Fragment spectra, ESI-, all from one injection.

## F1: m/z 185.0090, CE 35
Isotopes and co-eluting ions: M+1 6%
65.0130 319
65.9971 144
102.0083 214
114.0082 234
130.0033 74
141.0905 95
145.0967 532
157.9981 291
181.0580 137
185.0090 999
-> Mass differences fit HCN to 157.9981. It comes off at 11.7 min.

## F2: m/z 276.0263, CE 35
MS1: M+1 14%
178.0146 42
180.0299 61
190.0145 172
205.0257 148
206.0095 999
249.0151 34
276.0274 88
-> Ranked ion formulas (unconfirmed): C9H11NO7P-, score 0.74. If right, neutral C9H12NO7P, [M-H]-. If C9H11NO7P-: fragment formulas: 205.0257 C7H10O5P-, 180.0299 C8H6NO4-. It comes off at 11.8 min.

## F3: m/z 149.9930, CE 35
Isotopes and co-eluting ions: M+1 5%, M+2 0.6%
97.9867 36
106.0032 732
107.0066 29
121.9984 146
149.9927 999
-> Mass differences fit CO to 121.9984, CO2 to 106.0032. It comes off at 10.2 min.

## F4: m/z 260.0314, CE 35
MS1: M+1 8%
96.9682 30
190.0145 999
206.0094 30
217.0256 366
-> Mass differences fit HNCO to 217.0256. Ranked ion formulas (unconfirmed): C9H11NO6P-, score 0.78. If right, neutral C9H12NO6P, [M-H]-. It comes off at 9.4 min.

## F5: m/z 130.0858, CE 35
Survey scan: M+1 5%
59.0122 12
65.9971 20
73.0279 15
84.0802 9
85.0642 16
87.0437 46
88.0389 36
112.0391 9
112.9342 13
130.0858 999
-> Mass differences fit C3H6 to 88.0389, CH3NO to 85.0642, CH2O2 to 84.0802. Ranked ion formulas (unconfirmed): C6H12NO2-, score 0.78. If C6H12NO2-: fragments: 88.0389 C3H6NO2-, 87.0437 C4H7O2-, 85.0642 C5H9O-, 84.0802 C5H10N-, 73.0279 C3H5O2-, 59.0122 C2H3O2-. It comes off at 10.4 min.

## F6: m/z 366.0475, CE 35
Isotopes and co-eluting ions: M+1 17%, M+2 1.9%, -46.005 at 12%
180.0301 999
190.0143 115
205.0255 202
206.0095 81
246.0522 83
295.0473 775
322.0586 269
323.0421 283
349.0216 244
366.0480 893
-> Mass differences fit NH3 to 349.0216, HNCO to 323.0421, CO2 to 322.0586, C6H8O6 to 190.0143. Ranked ion formulas (unconfirmed): C15H13ClN3O6-, score 0.14. It comes off at 10.4 min.

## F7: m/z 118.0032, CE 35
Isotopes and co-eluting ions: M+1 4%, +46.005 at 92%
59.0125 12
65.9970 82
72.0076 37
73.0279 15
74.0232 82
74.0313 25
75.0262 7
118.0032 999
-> Unknown. It comes off at 12.5 min.

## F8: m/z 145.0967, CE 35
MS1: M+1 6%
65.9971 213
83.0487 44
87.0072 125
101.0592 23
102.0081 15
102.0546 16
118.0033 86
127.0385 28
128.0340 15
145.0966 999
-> Low-mass fragments fit 102.0546 C4H8NO2-. It comes off at 12.5 min.

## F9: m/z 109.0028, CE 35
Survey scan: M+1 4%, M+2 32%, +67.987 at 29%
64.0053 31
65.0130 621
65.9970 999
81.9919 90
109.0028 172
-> Mass differences fit HNCO to 65.9970, CO2 to 65.0130. It comes off at 11.2 min.

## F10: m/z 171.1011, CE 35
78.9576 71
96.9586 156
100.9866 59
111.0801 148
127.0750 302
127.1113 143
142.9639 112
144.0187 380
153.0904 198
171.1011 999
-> Mass differences fit H2O to 153.0904, CO2 to 127.1113, C2H4O2 to 111.0801. The spectrum may be mixed. It comes off at 11.6 min.

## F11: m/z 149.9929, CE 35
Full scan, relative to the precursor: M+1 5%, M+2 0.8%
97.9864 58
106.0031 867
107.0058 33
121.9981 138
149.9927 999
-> Mass differences fit CO to 121.9981, CO2 to 106.0031. It comes off at 11.0 min.

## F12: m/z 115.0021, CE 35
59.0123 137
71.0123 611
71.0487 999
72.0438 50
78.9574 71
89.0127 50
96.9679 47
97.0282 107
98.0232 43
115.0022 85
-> Ion formula probably C4H3O4-. This ion alone may not settle the call. The spectrum may be mixed. It comes off at 9.6 min.

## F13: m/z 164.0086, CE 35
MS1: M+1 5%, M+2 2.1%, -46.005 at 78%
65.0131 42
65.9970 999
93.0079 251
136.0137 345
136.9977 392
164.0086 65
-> Likely magnesium adduct ion: MgC5H4N2O3-. Estimated probability 0.56. It comes off at 11.1 min.

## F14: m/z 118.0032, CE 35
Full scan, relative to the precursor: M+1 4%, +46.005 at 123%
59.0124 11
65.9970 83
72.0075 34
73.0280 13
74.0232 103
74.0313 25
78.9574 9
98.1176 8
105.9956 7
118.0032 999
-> No annotation. It comes off at 9.7 min.

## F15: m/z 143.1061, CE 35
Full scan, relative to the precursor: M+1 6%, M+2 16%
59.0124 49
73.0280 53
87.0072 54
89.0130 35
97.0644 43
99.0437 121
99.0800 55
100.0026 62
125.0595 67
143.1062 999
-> Mass differences fit C2H6O to 97.0644. Low-mass fragments fit 73.0280 C3H5O2-, 59.0124 C2H3O2-. It comes off at 10.4 min.

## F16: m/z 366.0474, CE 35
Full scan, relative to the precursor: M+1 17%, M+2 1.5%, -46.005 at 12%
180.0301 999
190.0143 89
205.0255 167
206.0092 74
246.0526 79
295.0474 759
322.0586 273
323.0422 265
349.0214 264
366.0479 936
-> Mass differences fit NH3 to 349.0214, HNCO to 323.0422, CO2 to 322.0586. Ranked ion formulas (unconfirmed): C15H13ClN3O6-, score 0.13. It comes off at 12.0 min.

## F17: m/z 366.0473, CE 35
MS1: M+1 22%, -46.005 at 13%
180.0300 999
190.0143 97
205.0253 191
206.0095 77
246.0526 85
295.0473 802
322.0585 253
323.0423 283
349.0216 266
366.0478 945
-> Mass differences fit NH3 to 349.0216, HNCO to 323.0423, CO2 to 322.0585. Ranked ion formulas (unconfirmed): C15H12NO10-, score 0.86; C15H13ClN3O6-, score 0.13. If C15H12NO10-: fragments: 349.0216 C15H9O10-, 323.0423 C14H11O9-, 322.0585 C14H12NO8-, 295.0473 C13H11O8-, 180.0300 C8H6NO4-. It comes off at 11.2 min.

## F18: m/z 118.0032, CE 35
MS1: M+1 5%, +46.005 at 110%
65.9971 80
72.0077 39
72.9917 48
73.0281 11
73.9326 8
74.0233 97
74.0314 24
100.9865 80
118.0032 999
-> Unassigned. It comes off at 10.5 min.

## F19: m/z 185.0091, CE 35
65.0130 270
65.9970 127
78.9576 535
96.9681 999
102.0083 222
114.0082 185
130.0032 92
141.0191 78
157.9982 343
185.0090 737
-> Mass differences fit HCN to 157.9982. The spectrum may be mixed. It comes off at 10.3 min.

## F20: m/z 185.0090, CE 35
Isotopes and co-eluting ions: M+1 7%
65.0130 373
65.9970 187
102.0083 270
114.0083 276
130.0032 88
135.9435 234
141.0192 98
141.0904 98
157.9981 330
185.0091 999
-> Mass differences fit HCN to 157.9981, CO2 to 141.0192. It comes off at 12.4 min.

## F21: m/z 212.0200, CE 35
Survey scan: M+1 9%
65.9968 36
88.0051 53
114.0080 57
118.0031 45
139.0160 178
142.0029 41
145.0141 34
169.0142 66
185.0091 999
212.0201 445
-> Mass differences fit HCN to 185.0091. Ranked ion formulas (unconfirmed): C8H6NO6-, score 0.96. If right, neutral C8H7NO6, [M-H]-. If C8H6NO6-: peaks explained: 185.0091 C7H5O6-, 169.0142 C7H5O5-, 88.0051 C2H2NO3-. It comes off at 11.2 min.

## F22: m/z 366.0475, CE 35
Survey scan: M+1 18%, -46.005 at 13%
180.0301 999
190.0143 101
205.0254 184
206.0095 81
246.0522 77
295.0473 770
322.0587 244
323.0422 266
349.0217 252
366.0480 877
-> Mass differences fit NH3 to 349.0217, HNCO to 323.0422, CO2 to 322.0587, C6H8O6 to 190.0143. Ranked ion formulas (unconfirmed): C15H13ClN3O6-, score 0.14. It comes off at 9.7 min.

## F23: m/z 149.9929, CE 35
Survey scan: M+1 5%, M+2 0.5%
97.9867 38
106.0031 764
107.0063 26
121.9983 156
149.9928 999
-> Mass differences fit CO to 121.9983, CO2 to 106.0031. It comes off at 9.5 min.

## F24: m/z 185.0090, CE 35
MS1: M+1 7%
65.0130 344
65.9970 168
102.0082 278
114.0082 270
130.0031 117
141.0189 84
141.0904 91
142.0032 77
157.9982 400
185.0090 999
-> Mass differences fit HCN to 157.9982, HNCO to 142.0032, CO2 to 141.0189. It comes off at 9.5 min.

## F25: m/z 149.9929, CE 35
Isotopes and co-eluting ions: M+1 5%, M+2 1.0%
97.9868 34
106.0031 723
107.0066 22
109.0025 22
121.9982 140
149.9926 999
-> Mass differences fit CO to 121.9982, CO2 to 106.0031. It comes off at 12.5 min.

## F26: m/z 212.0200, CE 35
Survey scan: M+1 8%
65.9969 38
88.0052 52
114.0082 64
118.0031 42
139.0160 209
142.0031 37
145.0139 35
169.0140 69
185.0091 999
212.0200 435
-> Mass differences fit HCN to 185.0091. Ranked ion formulas (unconfirmed): C8H6NO6-, score 0.96. If right, neutral C8H7NO6, [M-H]-. If C8H6NO6-: fragments: 185.0091 C7H5O6-, 169.0140 C7H5O5-, 88.0052 C2H2NO3-. It comes off at 9.7 min.

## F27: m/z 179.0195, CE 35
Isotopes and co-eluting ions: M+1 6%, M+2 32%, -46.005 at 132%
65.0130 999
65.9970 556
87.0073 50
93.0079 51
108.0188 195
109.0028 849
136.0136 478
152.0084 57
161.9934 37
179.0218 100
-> Mass differences fit HNCO to 136.0136. Low-mass fragments fit 108.0188 C4H2N3O-, 87.0073 C3H3O3-. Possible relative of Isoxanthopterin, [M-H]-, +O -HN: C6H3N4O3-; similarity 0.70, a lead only. It comes off at 9.7 min.

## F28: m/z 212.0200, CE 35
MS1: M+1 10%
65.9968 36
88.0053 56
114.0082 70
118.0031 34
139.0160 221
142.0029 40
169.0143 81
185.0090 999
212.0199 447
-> Mass differences fit HCN to 185.0090. Ranked ion formulas (unconfirmed): C8H6NO6-, score 0.94. If right, neutral C8H7NO6, [M-H]-. If C8H6NO6-: fragment formulas: 185.0090 C7H5O6-, 169.0143 C7H5O5-, 88.0053 C2H2NO3-. It comes off at 10.5 min.

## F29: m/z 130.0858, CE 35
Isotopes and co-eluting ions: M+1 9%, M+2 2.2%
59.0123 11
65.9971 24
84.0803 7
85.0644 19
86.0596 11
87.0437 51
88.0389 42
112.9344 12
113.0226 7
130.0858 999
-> Mass differences fit C3H6 to 88.0389, CH3NO to 85.0644, CH2O2 to 84.0803. Ranked ion formulas (unconfirmed): C6H12NO2-, score 0.75. If C6H12NO2-: peaks explained: 88.0389 C3H6NO2-, 87.0437 C4H7O2-, 86.0596 C4H8NO-, 85.0644 C5H9O-, 84.0803 C5H10N-, 59.0123 C2H3O2-. It comes off at 11.7 min.

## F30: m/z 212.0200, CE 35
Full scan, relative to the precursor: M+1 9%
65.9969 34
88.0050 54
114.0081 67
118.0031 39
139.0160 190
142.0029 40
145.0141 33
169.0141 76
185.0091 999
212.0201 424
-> Mass differences fit HCN to 185.0091. Ranked ion formulas (unconfirmed): C8H6NO6-, score 0.96. If right, neutral C8H7NO6, [M-H]-. If C8H6NO6-: main product ions: 185.0091 C7H5O6-, 169.0141 C7H5O5-, 88.0050 C2H2NO3-. It comes off at 12.0 min.

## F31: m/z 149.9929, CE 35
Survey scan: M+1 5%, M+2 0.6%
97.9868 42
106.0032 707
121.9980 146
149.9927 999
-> Mass differences fit CO to 121.9980, CO2 to 106.0032. It comes off at 11.7 min.

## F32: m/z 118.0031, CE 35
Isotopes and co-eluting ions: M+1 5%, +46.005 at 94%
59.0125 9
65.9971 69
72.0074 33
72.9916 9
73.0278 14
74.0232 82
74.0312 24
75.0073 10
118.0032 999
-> Unassigned. It comes off at 11.7 min.

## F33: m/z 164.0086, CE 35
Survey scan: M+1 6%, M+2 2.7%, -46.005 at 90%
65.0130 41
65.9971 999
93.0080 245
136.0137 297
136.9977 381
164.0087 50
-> Likely magnesium adduct ion: MgC5H4N2O3-. Estimated probability 0.56. It comes off at 9.6 min.

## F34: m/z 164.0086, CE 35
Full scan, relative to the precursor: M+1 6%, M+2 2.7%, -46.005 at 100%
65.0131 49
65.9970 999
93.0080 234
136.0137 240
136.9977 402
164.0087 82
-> Likely magnesium adduct ion: MgC5H4N2O3-. Estimated probability 0.56. It comes off at 11.9 min.
